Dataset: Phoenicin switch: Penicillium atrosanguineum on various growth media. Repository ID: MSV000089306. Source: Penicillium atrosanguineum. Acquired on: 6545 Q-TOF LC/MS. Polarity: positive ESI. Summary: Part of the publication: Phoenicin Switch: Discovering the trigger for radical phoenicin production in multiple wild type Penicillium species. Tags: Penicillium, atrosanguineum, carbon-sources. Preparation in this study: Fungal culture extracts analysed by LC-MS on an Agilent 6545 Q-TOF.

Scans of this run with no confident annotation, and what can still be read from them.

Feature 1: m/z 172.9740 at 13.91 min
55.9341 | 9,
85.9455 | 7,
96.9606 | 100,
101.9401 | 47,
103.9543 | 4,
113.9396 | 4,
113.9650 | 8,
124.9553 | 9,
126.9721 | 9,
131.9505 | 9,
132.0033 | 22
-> Reads as inorganic or metal-containing ion.

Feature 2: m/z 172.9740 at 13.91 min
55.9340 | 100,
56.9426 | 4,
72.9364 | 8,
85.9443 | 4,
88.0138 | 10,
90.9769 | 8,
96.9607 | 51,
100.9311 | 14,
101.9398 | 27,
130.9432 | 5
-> Reads as inorganic or metal-containing ion.

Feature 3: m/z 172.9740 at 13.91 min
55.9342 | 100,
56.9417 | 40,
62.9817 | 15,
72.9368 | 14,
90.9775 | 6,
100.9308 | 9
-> Reads as inorganic or metal-containing ion.

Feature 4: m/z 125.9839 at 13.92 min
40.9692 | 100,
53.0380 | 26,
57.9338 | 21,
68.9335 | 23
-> Reads as inorganic or metal-containing ion.

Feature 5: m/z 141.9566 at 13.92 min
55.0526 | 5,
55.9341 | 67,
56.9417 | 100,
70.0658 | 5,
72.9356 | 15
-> Reads as inorganic or metal-containing ion.

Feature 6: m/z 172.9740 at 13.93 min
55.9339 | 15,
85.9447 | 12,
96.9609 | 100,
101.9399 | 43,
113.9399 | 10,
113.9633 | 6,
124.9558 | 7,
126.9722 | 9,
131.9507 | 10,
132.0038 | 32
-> Reads as inorganic or metal-containing ion.

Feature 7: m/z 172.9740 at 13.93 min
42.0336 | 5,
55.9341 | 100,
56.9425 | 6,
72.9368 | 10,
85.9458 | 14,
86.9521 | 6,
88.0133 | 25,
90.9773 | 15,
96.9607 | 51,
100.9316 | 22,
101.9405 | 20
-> Reads as inorganic or metal-containing ion.

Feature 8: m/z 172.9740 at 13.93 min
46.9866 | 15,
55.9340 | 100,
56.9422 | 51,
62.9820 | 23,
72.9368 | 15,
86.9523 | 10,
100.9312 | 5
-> Reads as inorganic or metal-containing ion.

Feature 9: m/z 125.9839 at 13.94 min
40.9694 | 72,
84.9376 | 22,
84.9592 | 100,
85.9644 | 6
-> Reads as inorganic or metal-containing ion.

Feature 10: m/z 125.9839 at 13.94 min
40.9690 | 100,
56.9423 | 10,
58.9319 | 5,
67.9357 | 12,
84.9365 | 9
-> Reads as inorganic or metal-containing ion.

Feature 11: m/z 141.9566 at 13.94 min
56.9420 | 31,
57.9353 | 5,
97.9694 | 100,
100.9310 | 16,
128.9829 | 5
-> Reads as inorganic or metal-containing ion.

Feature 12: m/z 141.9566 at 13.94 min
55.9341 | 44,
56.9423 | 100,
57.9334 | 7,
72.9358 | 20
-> Reads as inorganic or metal-containing ion.

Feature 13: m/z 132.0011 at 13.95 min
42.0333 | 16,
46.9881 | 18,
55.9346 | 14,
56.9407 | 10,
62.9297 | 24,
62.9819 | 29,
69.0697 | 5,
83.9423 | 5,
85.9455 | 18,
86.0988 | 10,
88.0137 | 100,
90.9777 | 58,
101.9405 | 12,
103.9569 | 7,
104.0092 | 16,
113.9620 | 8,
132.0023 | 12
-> Reads as inorganic or metal-containing ion. A better scan would help confirm this.

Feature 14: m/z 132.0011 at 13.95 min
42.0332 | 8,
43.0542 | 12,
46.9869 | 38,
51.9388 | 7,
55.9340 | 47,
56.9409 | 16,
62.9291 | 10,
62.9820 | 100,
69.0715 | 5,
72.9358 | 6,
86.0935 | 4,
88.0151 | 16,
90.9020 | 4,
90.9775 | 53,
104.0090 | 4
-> Reads as inorganic or metal-containing ion.

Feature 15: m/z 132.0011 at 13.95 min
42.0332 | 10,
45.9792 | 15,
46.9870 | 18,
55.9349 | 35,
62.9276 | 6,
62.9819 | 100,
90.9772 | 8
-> Reads as inorganic or metal-containing ion.
